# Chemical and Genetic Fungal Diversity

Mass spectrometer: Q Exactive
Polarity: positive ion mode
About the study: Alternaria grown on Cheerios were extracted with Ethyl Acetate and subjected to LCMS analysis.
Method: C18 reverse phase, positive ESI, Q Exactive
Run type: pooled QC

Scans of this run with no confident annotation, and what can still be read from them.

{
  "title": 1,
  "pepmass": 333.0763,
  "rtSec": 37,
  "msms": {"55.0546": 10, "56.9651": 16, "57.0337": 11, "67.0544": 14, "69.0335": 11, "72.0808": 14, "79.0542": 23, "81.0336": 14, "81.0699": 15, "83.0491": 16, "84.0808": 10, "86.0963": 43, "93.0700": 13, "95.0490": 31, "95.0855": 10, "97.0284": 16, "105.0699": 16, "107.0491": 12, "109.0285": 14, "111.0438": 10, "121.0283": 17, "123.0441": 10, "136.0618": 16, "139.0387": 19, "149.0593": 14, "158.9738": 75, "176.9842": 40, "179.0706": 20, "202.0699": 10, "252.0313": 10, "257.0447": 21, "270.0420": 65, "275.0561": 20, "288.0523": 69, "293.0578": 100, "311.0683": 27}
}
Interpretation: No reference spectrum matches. Formula: undetermined. Fragments with one fitting formula: 123.0441 C7H7O2+, 109.0285 C6H5O2+, 105.0699 C8H9+, 97.0284 C5H5O2+, 95.0855 C7H11+, 93.0700 C7H9+, 86.0963 C5H12N+, 84.0808 C5H10N+, 81.0699 C6H9+, 81.0336 C5H5O+, 79.0542 C6H7+, 72.0808 C4H10N+, 67.0544 C5H7+, 57.0337 C3H5O+, 55.0546 C4H7+. Possible markers: 86.0963 (leucine or isoleucine immonium).

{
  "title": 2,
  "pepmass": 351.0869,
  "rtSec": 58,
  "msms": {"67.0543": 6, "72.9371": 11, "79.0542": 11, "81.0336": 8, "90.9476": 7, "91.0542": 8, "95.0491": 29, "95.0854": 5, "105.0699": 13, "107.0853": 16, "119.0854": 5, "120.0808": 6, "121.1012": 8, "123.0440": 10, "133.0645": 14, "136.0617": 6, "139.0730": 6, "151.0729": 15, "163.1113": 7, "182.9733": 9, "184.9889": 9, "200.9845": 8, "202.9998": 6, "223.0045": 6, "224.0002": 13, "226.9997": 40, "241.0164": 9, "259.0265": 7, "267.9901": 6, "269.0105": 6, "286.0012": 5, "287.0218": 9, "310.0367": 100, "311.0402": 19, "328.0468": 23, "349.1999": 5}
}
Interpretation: Likely iron adduct ion: FeC16H23O5+.

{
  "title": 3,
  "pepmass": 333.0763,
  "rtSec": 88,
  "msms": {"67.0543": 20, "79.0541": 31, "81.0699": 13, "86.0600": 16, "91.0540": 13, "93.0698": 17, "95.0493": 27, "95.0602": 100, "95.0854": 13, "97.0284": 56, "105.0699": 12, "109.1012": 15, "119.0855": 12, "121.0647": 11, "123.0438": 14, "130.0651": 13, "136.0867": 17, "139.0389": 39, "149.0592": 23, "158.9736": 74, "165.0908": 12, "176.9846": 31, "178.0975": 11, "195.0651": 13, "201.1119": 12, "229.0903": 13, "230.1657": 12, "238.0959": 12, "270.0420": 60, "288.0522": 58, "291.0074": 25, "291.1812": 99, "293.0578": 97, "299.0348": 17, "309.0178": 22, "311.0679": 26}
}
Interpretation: Tentative composition C20H13O5+. The call may need more than this one scan. Much of the strong signal is not assigned to this ion.

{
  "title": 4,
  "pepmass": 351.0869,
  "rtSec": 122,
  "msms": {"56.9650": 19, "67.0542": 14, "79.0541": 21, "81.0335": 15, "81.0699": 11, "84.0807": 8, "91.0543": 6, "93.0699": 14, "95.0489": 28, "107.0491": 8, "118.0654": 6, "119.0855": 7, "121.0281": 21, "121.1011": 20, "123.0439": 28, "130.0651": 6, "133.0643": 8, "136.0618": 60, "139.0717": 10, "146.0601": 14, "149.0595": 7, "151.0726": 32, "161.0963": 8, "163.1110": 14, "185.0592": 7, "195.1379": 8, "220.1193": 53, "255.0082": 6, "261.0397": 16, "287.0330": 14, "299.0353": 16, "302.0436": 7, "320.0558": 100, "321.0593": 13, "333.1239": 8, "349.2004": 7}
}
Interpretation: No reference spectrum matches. Formula: undetermined. Fragments with one fitting formula: 130.0651 C9H8N+, 121.1011 C9H13+, 119.0855 C9H11+, 118.0654 C8H8N+, 93.0699 C7H9+, 91.0543 C7H7+, 84.0807 C5H10N+, 81.0699 C6H9+, 79.0541 C6H7+, 67.0542 C5H7+.

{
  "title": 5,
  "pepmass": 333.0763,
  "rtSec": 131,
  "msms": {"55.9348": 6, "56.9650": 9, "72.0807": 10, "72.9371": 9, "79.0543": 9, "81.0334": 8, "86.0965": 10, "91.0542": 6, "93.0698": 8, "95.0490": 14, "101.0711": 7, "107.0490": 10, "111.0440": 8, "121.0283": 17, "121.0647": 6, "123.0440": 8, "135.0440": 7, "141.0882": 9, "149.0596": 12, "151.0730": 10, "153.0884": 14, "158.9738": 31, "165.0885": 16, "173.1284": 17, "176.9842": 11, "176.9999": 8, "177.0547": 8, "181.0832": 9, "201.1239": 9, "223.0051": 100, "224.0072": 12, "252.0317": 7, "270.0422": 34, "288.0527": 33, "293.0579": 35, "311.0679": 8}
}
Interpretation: Reads as metal adduct ion.

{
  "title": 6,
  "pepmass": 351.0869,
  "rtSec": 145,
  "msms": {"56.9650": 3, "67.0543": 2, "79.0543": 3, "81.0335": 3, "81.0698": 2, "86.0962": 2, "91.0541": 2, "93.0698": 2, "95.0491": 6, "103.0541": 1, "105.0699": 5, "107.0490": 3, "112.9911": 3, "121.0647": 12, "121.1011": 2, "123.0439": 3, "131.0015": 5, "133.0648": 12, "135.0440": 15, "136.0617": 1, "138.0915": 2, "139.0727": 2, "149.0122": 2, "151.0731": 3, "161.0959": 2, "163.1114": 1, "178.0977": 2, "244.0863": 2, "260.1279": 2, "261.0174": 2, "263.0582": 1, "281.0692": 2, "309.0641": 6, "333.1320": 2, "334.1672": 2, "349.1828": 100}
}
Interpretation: Tentative composition C20H15O6+. A better scan would help confirm this. Much of the strong signal is not assigned to this ion.

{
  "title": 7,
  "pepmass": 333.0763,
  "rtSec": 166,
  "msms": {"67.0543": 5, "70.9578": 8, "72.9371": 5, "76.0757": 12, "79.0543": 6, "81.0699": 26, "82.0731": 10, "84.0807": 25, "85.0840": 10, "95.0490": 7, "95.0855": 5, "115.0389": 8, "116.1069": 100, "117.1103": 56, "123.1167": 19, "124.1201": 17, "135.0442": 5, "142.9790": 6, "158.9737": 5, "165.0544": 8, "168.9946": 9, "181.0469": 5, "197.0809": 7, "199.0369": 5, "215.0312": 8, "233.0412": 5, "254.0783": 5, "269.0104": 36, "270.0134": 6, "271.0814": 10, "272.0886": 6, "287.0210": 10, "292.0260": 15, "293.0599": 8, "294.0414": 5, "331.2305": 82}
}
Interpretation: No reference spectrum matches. Formula: undetermined. Fragments with one fitting formula: 123.1167 C9H15+, 115.0389 C5H7O3+, 84.0807 C5H10N+, 81.0699 C6H9+, 79.0543 C6H7+, 76.0757 C3H10NO+, 67.0543 C5H7+. Possible markers: 84.0807 (lysine or pipecolate immonium).

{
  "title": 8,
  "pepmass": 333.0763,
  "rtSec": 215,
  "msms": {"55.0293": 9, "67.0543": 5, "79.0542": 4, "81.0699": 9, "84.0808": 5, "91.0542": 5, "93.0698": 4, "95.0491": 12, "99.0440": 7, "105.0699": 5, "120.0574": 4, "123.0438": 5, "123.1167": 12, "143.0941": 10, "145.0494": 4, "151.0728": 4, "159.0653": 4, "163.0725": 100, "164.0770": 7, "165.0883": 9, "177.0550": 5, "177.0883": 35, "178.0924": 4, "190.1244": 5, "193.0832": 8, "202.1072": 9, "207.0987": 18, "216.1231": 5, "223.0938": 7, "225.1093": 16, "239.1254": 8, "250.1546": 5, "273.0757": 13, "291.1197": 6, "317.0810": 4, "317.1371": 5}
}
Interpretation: Tentative composition C20H13O5+. A better scan would help confirm this. Much of the strong signal is not assigned to this ion.

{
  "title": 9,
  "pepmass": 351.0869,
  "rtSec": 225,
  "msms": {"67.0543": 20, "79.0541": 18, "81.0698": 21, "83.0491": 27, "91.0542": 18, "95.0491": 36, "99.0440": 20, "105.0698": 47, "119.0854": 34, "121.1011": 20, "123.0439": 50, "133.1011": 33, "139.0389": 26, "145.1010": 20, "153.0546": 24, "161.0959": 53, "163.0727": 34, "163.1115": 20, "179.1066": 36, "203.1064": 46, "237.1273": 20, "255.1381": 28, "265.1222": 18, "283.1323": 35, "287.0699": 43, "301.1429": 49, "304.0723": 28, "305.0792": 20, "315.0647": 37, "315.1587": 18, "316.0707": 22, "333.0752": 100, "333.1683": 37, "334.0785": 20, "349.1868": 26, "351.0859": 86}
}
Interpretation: The ion is C20H15O6+. A better scan would help confirm this.

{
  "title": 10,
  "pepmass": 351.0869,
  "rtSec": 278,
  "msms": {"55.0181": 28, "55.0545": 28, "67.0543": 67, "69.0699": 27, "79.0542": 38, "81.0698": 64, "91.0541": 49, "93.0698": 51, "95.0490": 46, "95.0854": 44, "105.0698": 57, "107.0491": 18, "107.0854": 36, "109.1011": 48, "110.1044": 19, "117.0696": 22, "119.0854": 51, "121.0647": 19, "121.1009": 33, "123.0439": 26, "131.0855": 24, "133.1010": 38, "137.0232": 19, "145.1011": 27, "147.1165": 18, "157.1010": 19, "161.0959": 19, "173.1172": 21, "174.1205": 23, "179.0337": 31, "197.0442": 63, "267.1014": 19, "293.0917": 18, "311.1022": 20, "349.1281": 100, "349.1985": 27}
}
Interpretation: Tentative composition C20H15O6+. A better scan would help confirm this.

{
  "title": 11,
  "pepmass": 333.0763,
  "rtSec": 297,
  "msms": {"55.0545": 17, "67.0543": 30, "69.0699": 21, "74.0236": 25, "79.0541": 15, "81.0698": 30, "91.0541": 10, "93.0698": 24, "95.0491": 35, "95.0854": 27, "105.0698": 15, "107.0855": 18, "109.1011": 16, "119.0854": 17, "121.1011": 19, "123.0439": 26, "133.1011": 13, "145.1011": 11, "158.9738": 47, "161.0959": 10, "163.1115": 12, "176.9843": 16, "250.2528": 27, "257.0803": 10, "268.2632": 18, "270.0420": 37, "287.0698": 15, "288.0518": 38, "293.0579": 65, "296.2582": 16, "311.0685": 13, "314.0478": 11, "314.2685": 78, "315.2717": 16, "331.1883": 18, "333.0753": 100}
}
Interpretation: Tentative composition C20H13O5+. A better scan would help confirm this.

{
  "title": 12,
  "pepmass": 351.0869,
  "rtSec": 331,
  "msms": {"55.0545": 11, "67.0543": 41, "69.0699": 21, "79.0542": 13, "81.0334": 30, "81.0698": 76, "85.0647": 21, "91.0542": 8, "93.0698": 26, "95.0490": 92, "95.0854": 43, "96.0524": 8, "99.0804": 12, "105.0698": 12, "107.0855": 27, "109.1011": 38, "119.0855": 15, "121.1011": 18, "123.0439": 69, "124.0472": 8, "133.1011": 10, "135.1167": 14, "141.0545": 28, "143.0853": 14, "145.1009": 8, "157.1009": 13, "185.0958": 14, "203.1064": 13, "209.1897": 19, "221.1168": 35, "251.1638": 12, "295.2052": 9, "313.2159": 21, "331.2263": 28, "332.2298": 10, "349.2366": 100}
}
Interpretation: Tentative composition C20H15O6+. Another ion of the same compound would help confirm this.

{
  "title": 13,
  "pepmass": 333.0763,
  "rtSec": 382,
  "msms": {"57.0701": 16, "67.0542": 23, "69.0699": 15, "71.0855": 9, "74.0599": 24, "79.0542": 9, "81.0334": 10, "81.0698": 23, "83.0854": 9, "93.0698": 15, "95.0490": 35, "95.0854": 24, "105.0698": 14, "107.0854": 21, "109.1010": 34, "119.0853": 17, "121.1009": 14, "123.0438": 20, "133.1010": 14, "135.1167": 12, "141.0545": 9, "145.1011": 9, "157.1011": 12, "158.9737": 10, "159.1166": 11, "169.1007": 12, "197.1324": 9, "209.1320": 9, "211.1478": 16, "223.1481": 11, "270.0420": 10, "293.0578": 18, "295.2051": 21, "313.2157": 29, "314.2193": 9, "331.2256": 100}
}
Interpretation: Tentative composition C20H13O5+. The call may need more than this one scan.

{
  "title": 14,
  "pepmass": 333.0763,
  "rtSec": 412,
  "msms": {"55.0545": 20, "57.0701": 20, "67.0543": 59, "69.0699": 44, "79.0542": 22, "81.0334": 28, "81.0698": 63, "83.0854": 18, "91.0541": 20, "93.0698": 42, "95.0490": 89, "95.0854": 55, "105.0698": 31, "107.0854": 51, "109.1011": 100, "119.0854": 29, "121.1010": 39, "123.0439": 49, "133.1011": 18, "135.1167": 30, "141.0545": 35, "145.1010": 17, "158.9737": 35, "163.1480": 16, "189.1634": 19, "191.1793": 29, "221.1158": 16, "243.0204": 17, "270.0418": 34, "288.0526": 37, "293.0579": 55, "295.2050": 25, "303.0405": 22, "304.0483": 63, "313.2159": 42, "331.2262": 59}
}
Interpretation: Tentative composition C20H13O5+. The call may need more than this one scan.

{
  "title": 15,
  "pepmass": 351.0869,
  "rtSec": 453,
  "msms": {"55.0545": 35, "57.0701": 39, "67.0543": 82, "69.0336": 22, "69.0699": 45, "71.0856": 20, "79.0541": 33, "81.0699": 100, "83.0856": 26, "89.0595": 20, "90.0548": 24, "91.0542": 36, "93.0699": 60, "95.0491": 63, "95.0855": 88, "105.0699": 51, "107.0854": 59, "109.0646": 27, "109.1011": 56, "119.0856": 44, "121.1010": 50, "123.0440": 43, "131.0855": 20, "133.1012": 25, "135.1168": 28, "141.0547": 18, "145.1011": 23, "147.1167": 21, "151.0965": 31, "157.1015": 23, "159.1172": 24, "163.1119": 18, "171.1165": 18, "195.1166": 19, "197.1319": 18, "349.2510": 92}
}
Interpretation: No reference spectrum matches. Formula: undetermined. Fragments with one fitting formula: 147.1167 C11H15+, 145.1011 C11H13+, 141.0547 C7H9O3+, 135.1168 C10H15+, 133.1012 C10H13+, 131.0855 C10H11+, 123.0440 C7H7O2+, 121.1010 C9H13+, 119.0856 C9H11+, 109.1011 C8H13+, 107.0854 C8H11+, 105.0699 C8H9+, 95.0855 C7H11+, 93.0699 C7H9+, 91.0542 C7H7+, 90.0548 C3H8NO2+, 89.0595 C4H9O2+, 83.0856 C6H11+, 81.0699 C6H9+, 79.0541 C6H7+, 71.0856 C5H11+, 69.0699 C5H9+, 69.0336 C4H5O+, 67.0543 C5H7+, 57.0701 C4H9+, 55.0545 C4H7+. Possible markers: 91.0542 (benzyl or tropylium), 89.0595 (polyethylene glycol unit).

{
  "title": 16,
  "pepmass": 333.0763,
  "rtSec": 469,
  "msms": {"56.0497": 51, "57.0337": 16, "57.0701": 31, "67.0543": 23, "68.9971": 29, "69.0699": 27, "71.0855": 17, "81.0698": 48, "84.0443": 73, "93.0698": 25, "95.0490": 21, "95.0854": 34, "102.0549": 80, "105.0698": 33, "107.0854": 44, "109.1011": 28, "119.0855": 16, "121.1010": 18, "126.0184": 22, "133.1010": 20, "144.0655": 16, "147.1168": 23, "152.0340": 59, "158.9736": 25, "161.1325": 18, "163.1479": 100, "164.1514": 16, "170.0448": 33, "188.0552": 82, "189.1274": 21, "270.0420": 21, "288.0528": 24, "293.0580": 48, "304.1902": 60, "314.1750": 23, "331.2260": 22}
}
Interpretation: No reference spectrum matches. Formula: undetermined. Fragments with one fitting formula: 144.0655 C6H10NO3+, 126.0184 C5H4NO3+, 121.1010 C9H13+, 119.0855 C9H11+, 109.1011 C8H13+, 107.0854 C8H11+, 105.0698 C8H9+, 102.0549 C4H8NO2+, 95.0854 C7H11+, 93.0698 C7H9+, 84.0443 C4H6NO+, 81.0698 C6H9+, 71.0855 C5H11+, 69.0699 C5H9+, 67.0543 C5H7+, 57.0701 C4H9+, 57.0337 C3H5O+, 56.0497 C3H6N+. Possible markers: 84.0443 (glutamate or glutamine fragment).
